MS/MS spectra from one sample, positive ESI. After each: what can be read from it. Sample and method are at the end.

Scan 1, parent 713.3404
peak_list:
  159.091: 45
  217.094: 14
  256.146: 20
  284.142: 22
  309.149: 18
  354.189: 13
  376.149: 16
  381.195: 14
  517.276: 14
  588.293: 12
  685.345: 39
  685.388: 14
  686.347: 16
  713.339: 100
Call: C37H45N8O7+; most likely C37H44N8O7 as [M+H]+. No structure assigned. This scan alone may not settle the call. Retention time: 233 s.
Structure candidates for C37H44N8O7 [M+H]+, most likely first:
- CC1NC(=O)CNC(=O)CNC(=O)C(Cc2ccccc2)NC(=O)C(Cc2c[nH]c3ccccc23)NC(=O)C2CCCN2C(=O)C2CCCN2C1=O (in silico) 19%
- other 81%
Annotated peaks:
- 713.339 C37H45N8O7+ precursor
- 685.345 C36H45N8O6+ loss of CO
- 217.094 C8H9N8+
- 159.091 C10H11N2+

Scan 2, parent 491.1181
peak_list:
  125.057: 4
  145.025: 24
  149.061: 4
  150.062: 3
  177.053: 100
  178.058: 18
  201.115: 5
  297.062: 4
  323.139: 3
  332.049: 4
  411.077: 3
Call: Tentative composition C23H23O12+. This scan alone may not settle the call. Retention time: 195 s.
Annotated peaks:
- 297.062 C13H13O8+
- 177.053 C10H9O3+

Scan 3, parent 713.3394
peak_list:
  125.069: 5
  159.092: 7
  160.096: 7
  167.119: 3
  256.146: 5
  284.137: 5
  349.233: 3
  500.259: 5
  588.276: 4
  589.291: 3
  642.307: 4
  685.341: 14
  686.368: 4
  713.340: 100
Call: Tentative composition C37H45N8O7+. Retention time: 236 s.
Annotated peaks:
- 713.340 C37H45N8O7+ precursor
- 685.341 C36H45N8O6+ loss of CO
- 642.307 C34H40N7O6+ loss of C3H5NO
- 588.276 C32H38N5O6+
- 284.137 C16H18N3O2+
- 160.096 C7H14NO3+
- 159.092 C10H11N2+

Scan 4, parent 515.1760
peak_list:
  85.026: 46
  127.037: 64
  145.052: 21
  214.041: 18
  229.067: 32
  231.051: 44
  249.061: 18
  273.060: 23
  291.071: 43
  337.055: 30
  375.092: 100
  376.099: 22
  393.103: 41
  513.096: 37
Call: C23H31O13+; most likely C23H30O13 as [M+H]+. No structure assigned. Retention time: 186 s.
Annotated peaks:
- 393.103 C15H21O12+
- 375.092 C15H19O11+
- 337.055 C15H13O9+
- 291.071 C11H15O9+
- 273.060 C11H13O8+
- 249.061 C9H13O8+
- 127.037 C6H7O3+

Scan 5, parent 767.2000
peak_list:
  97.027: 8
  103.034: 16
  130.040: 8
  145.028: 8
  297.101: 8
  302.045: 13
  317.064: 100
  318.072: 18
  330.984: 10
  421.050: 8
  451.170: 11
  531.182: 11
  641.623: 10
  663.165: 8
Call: C34H39O20+; most likely C34H38O20 as [M+H]+. No structure assigned. This scan alone may not settle the call. Retention time: 194 s.
Annotated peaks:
- 531.182 C27H31O11+
- 451.170 C26H27O7+
- 317.064 C16H13O7+
- 145.028 C9H5O2+

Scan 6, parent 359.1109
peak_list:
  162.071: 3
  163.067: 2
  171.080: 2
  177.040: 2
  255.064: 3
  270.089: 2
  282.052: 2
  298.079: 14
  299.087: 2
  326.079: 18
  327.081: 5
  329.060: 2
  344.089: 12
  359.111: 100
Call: C19H19O7+; most likely C19H18O7 as [M+H]+. No structure assigned. Retention time: 242 s.
Structure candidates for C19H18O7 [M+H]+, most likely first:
- 4-(3-hydroxy-4-methoxyphenyl)-5,6,7-trimethoxychromen-2-one, COc1ccc(-c2cc(=O)oc3cc(OC)c(OC)c(OC)c23)cc1O 14%
- 4-(4-hydroxy-3-methoxyphenyl)-5,6,7-trimethoxychromen-2-one, COc1cc(-c2cc(=O)oc3cc(OC)c(OC)c(OC)c23)ccc1O 9%
- COc1ccc(-c2coc3cc(OC)c(O)c(OC)c3c2=O)cc1OC 8%
- other 69%
Annotated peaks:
- 359.111 C19H19O7+ precursor
- 255.064 C15H11O4+
- 171.080 C12H11O+

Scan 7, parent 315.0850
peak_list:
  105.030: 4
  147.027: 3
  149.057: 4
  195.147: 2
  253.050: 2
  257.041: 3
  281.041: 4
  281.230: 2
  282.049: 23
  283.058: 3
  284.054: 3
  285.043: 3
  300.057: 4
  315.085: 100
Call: C17H15O6+; most likely C17H14O6 as [M+H]+. No structure assigned. Retention time: 201 s.
Annotated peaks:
- 315.085 C17H15O6+ precursor
- 283.058 C16H11O5+ loss of CH4O
- 253.050 C15H9O4+ loss of C2H6O2
- 147.027 C5H7O5+

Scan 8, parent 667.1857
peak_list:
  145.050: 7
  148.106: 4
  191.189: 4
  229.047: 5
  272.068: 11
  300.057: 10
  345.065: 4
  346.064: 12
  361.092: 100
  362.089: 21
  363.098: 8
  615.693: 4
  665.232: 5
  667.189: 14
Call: [M+H]+ of C30H34O17; a weak lead is COc1cc(-c2cc(=O)c3c(O)c(OC)c(O)c(OC)c3o2)ccc1OC1OC(COC(=O)CC(C)(O)CC(=O)O)C(O)C(O)C1O or something close to it. Retention time: 213 s.
Structure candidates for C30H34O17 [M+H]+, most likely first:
- COc1cc(-c2cc(=O)c3c(O)c(OC)c(OC4OC(COC(=O)CC(C)(O)CC(=O)O)C(O)C(O)C4O)c(OC)c3o2)ccc1O 13%
- COc1cc(-c2cc(=O)c3c(O)c(OC)c(O)c(OC)c3o2)ccc1OC1OC(COC(=O)CC(C)(O)CC(=O)O)C(O)C(O)C1O 9%
- COc1cc(-c2cc(=O)c3c(O)c(OC)c(OC4OC(COC(=O)CC(C)(O)CC(=O)O)C(O)C(O)C4O)cc3o2)cc(OC)c1O (in silico) 7%
- other 71%
Annotated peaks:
- 667.189 C30H35O17+ precursor
- 361.092 C18H17O8+
- 345.065 C10H17O13+
- 145.050 C6H9O4+

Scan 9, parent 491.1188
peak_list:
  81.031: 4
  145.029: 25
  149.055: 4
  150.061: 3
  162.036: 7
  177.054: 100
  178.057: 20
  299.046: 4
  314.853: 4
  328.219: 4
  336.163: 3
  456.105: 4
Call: Tentative composition C23H23O12+. This scan alone may not settle the call. Retention time: 203 s.
Annotated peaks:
- 177.054 C10H9O3+
- 145.029 C9H5O2+

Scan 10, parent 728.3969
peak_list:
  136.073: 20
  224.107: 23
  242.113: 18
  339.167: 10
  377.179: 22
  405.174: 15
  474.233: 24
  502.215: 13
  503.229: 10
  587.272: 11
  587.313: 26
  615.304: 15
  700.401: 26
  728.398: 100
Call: C36H54N7O9+; most likely C36H53N7O9 as [M+H]+. No structure assigned. Retention time: 232 s.
Structure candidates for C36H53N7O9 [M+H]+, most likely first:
- CC(C)CC1NC(=O)C(Cc2ccc(O)cc2)NC(=O)CNC(=O)C(CO)NC(=O)C2CCCN2C(=O)C2CCCN2C(=O)C(CC(C)C)NC1=O 22%
- Citrusin III, CC(C)CC1NC(=O)C2CCCN2C(=O)C(CO)NC(=O)CNC(=O)C(Cc2ccc(O)cc2)NC(=O)C2CCCN2C(=O)C(CC(C)C)NC1=O 14%
- other 64%
Annotated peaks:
- 728.398 C36H54N7O9+ precursor
- 700.401 C35H54N7O8+ loss of CO
- 502.215 C25H32N3O8+
- 224.107 C15H14NO+

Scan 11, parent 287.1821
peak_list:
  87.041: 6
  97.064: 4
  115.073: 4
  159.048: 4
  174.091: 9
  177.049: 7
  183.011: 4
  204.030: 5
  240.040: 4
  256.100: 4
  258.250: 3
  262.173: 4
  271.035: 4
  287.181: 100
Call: Ion formula C13H28NaO5+; adduct and structure open. Another ion of the same compound would help confirm this. Retention time: 182 s.

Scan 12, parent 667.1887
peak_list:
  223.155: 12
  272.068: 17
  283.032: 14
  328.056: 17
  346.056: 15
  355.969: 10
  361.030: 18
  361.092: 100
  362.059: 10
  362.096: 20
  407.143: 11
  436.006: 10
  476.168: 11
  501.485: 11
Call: Tentative composition C30H35O17+. Retention time: 208 s.
Structure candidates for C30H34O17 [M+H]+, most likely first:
- Sudachiin C, COc1cc(-c2cc(=O)c3c(O)c(OC)c(OC4OC(COC(=O)CC(C)(O)COC=O)C(O)C(O)C4O)c(OC)c3o2)ccc1O 4%
- Sudachiin B, COc1cc(-c2cc(=O)c3c(O)c(OC)c(O)c(OC)c3o2)ccc1OC1OC(COC(=O)CC(C)(O)COC=O)C(O)C(O)C1O 3%
- COc1cc(-c2cc(=O)c3c(O)c(OC)c(OC(=O)CC(C)(O)CC(=O)O)c(OC)c3o2)ccc1OC1OC(CO)C(O)C(O)C1O 3%
- other 90%
Annotated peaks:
- 361.092 C18H17O8+
- 223.155 C10H23O5+

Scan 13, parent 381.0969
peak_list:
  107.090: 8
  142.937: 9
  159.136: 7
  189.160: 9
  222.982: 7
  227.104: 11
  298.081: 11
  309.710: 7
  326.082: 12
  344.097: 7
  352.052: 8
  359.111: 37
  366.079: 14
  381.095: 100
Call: Tentative composition C19H18NaO7+. This scan alone may not settle the call. Retention time: 241 s.

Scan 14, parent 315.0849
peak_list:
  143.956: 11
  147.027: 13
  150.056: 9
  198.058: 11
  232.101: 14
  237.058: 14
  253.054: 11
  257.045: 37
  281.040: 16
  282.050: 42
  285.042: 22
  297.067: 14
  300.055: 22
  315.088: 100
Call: C17H15O6+; most likely C17H14O6 as [M+H]+. No structure assigned. Retention time: 200 s.

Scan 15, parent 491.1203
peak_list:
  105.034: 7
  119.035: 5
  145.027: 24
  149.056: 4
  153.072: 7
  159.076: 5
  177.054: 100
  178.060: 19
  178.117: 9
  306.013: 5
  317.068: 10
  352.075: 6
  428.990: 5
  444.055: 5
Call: C23H23O12+; most likely C23H22O12 as [M+H]+. No structure assigned. Class: Cinnamic acids and derivatives. Retention time: 198 s.
Annotated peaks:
- 177.054 C10H9O3+
- 145.027 C9H5O2+
- 105.034 C7H5O+

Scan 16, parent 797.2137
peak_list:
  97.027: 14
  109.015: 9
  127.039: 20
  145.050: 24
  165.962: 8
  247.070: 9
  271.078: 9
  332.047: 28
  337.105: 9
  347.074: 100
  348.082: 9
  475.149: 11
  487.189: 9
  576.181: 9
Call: Tentative composition C35H41O21+. Retention time: 196 s.
Annotated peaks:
- 487.189 C33H27O4+
- 347.074 C17H15O8+
- 337.105 C20H17O5+
- 271.078 C12H15O7+
- 145.050 C6H9O4+
- 127.039 C6H7O3+
- 97.027 C5H5O2+

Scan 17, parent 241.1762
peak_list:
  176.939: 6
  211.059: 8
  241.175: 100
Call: Ion formula C12H26NaO3+; adduct and structure open. Another ion of the same compound would help confirm this. Retention time: 218 s.

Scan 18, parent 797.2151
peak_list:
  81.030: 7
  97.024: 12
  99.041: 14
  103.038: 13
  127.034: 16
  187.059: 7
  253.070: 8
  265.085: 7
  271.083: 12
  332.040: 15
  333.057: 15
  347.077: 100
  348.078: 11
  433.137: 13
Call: Tentative composition C35H41O21+. Retention time: 200 s.
Annotated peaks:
- 347.077 C17H15O8+
- 333.057 C16H13O8+
- 265.085 C17H13O3+
- 253.070 C12H13O6+
- 187.059 C8H11O5+
- 103.038 C4H7O3+

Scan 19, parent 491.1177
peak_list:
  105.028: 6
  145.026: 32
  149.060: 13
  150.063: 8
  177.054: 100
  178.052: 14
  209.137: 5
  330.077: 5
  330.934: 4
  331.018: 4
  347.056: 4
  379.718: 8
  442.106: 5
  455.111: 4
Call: Tentative composition C23H23O12+. Retention time: 200 s.
Annotated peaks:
- 347.056 C20H11O6+
- 177.054 C10H9O3+
- 149.060 C9H9O2+

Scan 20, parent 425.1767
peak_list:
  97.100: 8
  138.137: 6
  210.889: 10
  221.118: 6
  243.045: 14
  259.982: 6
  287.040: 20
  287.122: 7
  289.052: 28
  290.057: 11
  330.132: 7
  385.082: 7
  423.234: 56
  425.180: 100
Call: Unknown. Retention time: 247 s.

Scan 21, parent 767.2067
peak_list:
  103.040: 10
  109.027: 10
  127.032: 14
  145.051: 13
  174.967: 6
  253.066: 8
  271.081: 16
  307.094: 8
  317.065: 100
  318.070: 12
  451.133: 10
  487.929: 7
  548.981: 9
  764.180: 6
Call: C34H39O20+; most likely C34H38O20 as [M+H]+. No structure assigned. This scan alone may not settle the call. Retention time: 195 s.
Annotated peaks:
- 317.065 C16H13O7+
- 307.094 C19H15O4+
- 271.081 C12H15O7+
- 109.027 C6H5O2+
- 103.040 C4H7O3+

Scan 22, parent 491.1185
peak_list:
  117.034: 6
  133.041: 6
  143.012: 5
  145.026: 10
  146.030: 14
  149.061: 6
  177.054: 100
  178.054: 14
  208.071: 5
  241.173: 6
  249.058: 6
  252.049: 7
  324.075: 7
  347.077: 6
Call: C23H23O12+; most likely C23H22O12 as [M+H]+. No structure assigned. Retention time: 196 s.
Annotated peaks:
- 347.077 C17H15O8+
- 249.058 C9H13O8+
- 177.054 C10H9O3+
- 117.034 C8H5O+

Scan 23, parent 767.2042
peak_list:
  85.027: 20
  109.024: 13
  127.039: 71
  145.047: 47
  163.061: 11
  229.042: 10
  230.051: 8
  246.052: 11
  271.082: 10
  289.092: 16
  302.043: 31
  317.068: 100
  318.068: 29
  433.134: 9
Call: C34H39O20+; most likely C34H38O20 as [M+H]+. No structure assigned. Retention time: 197 s.
Annotated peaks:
- 433.134 C18H25O12+
- 289.092 C12H17O8+
- 271.082 C12H15O7+
- 163.061 C6H11O5+
- 127.039 C6H7O3+
- 85.027 C4H5O2+

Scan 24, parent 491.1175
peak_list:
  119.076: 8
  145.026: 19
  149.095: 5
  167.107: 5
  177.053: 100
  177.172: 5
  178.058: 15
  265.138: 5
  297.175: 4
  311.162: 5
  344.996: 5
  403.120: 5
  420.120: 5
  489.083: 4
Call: Tentative composition C23H23O12+. Another ion of the same compound would help confirm this. Retention time: 216 s.
Annotated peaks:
- 177.053 C10H9O3+
- 167.107 C10H15O2+
- 149.095 C10H13O+

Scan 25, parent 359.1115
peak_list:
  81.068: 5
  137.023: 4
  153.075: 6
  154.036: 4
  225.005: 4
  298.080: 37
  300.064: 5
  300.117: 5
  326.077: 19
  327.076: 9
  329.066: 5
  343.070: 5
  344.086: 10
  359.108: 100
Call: C19H19O7+; most likely C19H18O7 as [M+H]+. No structure assigned. Retention time: 243 s.
Annotated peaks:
- 359.108 C19H19O7+ precursor
- 329.066 C17H13O7+ loss of C2H6
- 137.023 C7H5O3+

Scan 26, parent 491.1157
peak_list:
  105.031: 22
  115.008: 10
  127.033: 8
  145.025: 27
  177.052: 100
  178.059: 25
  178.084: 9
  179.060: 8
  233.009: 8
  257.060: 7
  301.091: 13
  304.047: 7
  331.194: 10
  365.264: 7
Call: Tentative composition C23H23O12+. This scan alone may not settle the call. Much of the strong signal is not assigned to this ion. Retention time: 201 s.

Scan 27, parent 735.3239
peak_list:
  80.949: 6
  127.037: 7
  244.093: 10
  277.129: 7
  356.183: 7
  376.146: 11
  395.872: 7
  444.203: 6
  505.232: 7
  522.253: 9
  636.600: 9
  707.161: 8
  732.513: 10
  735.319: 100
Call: C37H44N8NaO7+; most likely C37H44N8O7 as [M+Na]+. No structure assigned. Class: Carboxylic acids and derivatives. Another ion of the same compound would help confirm this. Retention time: 237 s.

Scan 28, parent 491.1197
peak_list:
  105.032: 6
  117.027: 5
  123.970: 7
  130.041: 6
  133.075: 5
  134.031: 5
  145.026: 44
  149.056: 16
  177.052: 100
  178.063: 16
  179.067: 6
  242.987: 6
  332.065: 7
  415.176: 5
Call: Tentative composition C23H23O12+. This scan alone may not settle the call. Much of the strong signal is not assigned to this ion. Retention time: 204 s.

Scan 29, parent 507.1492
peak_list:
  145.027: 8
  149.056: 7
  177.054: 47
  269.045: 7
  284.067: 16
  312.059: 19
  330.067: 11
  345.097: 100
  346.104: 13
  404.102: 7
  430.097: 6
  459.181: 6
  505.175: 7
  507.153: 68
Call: Neutral losses: C6H10O5 to 345.097. Formula candidates: C16H31N2O14S+ 0.12. Retention time: 208 s.

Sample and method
Source: Citrus sinensis
Acquired on: maXis 4G
Study design: Leaf metabolomics of Valencia orange and Citron plants in relation to huanglongbing (HLB, citrus greening) infection. Healthy, symptomatic and asymptomatic infected leaves are compared in ethanol extracts.
Run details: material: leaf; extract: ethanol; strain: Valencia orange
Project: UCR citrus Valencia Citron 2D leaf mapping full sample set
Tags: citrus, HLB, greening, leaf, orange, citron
